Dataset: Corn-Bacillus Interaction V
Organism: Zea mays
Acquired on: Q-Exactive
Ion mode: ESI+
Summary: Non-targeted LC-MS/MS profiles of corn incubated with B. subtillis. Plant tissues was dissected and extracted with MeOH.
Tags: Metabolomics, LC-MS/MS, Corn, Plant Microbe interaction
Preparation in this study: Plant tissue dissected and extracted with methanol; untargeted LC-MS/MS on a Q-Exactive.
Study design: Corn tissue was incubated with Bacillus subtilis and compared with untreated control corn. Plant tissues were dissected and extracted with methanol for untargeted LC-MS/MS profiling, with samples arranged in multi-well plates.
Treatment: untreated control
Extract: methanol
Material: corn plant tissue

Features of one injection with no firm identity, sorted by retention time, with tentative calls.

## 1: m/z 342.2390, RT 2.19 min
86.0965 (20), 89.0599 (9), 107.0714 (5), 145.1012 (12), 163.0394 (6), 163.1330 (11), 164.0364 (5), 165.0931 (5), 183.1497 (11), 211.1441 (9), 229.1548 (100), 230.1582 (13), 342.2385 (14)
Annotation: Likely diprotin A, CCC(C)C(N)C(=O)N1CCCC1C(=O)NC(C(=O)O)C(C)CC or a close isomer (C17H31N3O4, [M+H]+). (p = 0.90).
Chance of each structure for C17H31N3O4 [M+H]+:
38% diprotin A, CCC(C)C(N)C(=O)N1CCCC1C(=O)NC(C(=O)O)C(C)CC
6% Ile-Pro-Leu, CCC(C)C(N)C(=O)N1CCCC1C(=O)NC(CC(C)C)C(=O)O
5% Leu-Pro-Ile, CCC(C)C(NC(=O)C1CCCN1C(=O)C(N)CC(C)C)C(=O)O
51% none of these
Assigned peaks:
86.0965 C5H12N+
145.1012 C11H13+
163.0394 C9H7O3+
163.1330 C8H19O3+
183.1497 C10H19N2O+
211.1441 C11H19N2O2+
229.1548 C11H21N2O3+
342.2385 precursor

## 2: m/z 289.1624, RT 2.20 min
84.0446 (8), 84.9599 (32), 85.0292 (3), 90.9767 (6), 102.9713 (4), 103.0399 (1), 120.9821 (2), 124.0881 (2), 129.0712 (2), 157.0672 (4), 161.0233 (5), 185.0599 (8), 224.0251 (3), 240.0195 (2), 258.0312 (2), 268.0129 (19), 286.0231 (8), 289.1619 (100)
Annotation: Tentative composition C12H26NaO6+. Another ion of the same compound would help confirm this.

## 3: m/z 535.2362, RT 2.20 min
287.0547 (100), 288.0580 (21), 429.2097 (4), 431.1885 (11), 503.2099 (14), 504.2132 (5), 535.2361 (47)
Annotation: C22H40NaO13+; most likely C22H40O13 as [M+Na]+. No structure assigned. Another ion of the same compound would help confirm this. (p = 0.78).
Assigned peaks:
287.0547 C15H11O6+
429.2097 C19H34NaO9+
431.1885 C18H32NaO10+
503.2099 C21H36NaO12+ (CH4O lost)
535.2361 precursor

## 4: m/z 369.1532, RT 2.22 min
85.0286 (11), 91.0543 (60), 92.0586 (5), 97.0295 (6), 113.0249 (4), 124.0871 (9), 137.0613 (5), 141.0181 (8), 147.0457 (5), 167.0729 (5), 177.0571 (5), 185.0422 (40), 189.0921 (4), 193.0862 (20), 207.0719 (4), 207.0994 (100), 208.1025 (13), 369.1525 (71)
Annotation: C16H26NaO8+; most likely C16H26O8 as [M+Na]+. No structure assigned. (p = 0.71).
Assigned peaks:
85.0286 C4H5O2+
91.0543 C7H7+
141.0181 C6H5O4+
185.0422 C6H10NaO5+
189.0921 C12H13O2+
193.0862 C11H13O3+
207.0994 C10H16NaO3+
369.1525 precursor

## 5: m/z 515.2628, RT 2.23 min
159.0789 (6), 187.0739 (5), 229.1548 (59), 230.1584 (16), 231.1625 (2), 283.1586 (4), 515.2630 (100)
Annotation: C28H36N4NaO4+; most likely C28H36N4O4 as [M+Na]+. No structure assigned. Another ion of the same compound would help confirm this. (p = 0.87).
Assigned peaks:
159.0789 C9H12NaO+
229.1548 C11H21N2O3+
515.2630 precursor

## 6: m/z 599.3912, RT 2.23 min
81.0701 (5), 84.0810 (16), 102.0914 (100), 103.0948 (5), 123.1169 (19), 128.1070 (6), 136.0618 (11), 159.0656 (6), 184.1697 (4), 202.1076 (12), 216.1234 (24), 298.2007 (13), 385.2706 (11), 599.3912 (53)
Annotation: Low-mass fragments fit 136.0618 C5H6N5+, 128.1070 C7H14NO+, 123.1169 C9H15+, 102.0914 C5H12NO+, 84.0810 C5H10N+.

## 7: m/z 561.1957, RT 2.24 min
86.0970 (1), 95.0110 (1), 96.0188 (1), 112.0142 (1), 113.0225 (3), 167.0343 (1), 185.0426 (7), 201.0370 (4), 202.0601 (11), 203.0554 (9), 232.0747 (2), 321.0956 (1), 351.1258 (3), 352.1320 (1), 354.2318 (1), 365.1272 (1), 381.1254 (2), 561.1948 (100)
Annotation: Tentatively COc1cc(C(OC2OC(CO)C(O)C(O)C2O)C(CO)Oc2ccc(C=CCO)cc2OC)ccc1O or a related isomer (C26H34O12, [M+Na]+). Class: Organooxygen compounds. (p = 0.52).
Chance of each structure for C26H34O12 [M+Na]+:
23% COc1cc(C(OC2OC(CO)C(O)C(O)C2O)C(CO)Oc2ccc(C=CCO)cc2OC)ccc1O
10% COc1ccc(C(OC2OC(CO)C(O)C(O)C2O)C(CO)Oc2ccc(C=CCO)cc2OC)cc1O
6% Citrusin A, COc1cc(C=CCO)ccc1OC(CO)C(O)c1ccc(OC2OC(CO)C(O)C(O)C2O)c(OC)c1
5% COc1cc(C(O)C(COC2OC(CO)C(O)C(O)C2O)Oc2ccc(C=CCO)cc2OC)ccc1O
56% none of these
Assigned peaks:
95.0110 C3H4NaO2+
113.0225 C5H5O3+
167.0343 C8H7O4+
185.0426 C6H10NaO5+
201.0370 C6H10NaO6+
202.0601 C10H11NaO3+•
203.0554 C8H11O6+
351.1258 C12H24NaO10+
561.1948 precursor

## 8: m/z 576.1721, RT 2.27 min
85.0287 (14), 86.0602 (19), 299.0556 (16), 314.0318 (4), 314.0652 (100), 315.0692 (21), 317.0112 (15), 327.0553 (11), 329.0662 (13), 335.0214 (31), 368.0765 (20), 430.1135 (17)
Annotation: Tentative composition C27H30NO13+. A better scan would help confirm this. (p = 0.64).
Assigned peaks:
85.0287 C4H5O2+
86.0602 C4H8NO+
299.0556 C16H11O6+
314.0652 C16H12NO6+
327.0553 C10H15O12+
329.0662 C17H13O7+
368.0765 C19H14NO7+
430.1135 C21H20NO9+

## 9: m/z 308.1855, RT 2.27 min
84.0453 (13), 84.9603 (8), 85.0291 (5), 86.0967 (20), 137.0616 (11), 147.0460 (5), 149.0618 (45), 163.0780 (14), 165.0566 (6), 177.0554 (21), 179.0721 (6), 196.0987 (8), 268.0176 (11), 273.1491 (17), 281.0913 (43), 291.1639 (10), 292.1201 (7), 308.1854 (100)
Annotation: Ion formula C17H26NO4+; adduct and structure open. A better scan would help confirm this.

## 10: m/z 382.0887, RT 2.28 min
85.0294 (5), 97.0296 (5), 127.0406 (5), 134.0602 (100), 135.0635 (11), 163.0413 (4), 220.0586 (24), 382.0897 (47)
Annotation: Tentative composition C18H17NNaO7+. Another ion of the same compound would help confirm this. (p = 0.58).
Assigned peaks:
85.0294 C4H5O2+
134.0602 C8H8NO+
220.0586 C9H11NNaO4+
382.0897 precursor

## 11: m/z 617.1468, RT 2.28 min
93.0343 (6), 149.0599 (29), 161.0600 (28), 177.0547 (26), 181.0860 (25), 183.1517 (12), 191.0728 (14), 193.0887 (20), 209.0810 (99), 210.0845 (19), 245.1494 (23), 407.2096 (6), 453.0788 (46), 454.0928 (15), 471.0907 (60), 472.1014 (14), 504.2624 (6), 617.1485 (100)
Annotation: Likely 2''-O-rhamnosylisoorietin, CC1OC(OC2C(c3c(O)cc4oc(-c5ccc(O)c(O)c5)cc(=O)c4c3O)OC(CO)C(O)C2O)C(O)C(O)C1O or a close isomer (C27H30O15, [M+Na]+). A better scan would help confirm this. (p = 0.79).
Assigned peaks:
93.0343 C6H5O+
149.0599 C9H9O2+
161.0600 C10H9O2+
177.0547 C10H9O3+
181.0860 C10H13O3+
209.0810 C11H13O4+
453.0788 C21H18NaO10+
471.0907 C21H20NaO11+
472.1014 C23H20O11+•
617.1485 precursor

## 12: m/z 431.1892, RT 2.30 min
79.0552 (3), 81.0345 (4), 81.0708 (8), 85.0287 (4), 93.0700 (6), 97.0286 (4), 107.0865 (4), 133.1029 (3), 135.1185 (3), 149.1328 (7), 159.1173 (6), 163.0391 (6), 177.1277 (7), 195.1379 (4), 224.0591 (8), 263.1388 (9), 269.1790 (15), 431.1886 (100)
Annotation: Low-mass fragments fit 159.1173 C12H15+, 149.1328 C11H17+, 97.0286 C5H5O2+, 93.0700 C7H9+, 85.0287 C4H5O2+.

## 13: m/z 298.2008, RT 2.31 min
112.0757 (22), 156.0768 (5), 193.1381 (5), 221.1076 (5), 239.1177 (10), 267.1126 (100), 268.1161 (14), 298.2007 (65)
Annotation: Tentative composition C16H28NO4+. A better scan would help confirm this. Much of the strong signal is not assigned to this ion.

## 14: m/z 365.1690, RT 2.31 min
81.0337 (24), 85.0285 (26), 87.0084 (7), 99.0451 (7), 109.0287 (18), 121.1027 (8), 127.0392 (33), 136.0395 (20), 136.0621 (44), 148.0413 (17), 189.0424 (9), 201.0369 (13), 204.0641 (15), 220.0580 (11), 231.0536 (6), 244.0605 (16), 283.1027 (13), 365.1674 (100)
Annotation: Low-mass fragments fit 136.0621 C5H6N5+, 127.0392 C6H7O3+, 109.0287 C6H5O2+, 87.0084 C3H3O3+, 85.0285 C4H5O2+, 81.0337 C5H5O+.

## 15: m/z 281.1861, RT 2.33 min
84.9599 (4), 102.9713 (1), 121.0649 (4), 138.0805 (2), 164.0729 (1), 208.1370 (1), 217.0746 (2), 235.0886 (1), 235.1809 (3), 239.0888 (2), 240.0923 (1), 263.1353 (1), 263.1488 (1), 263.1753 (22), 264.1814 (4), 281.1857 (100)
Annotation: Tentative composition C15H25N2O3+. (p = 0.59).
Assigned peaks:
121.0649 C8H9O+
235.1809 C14H23N2O+ (CH2O2 lost)
263.1753 C15H23N2O2+ (H2O lost)
281.1857 precursor
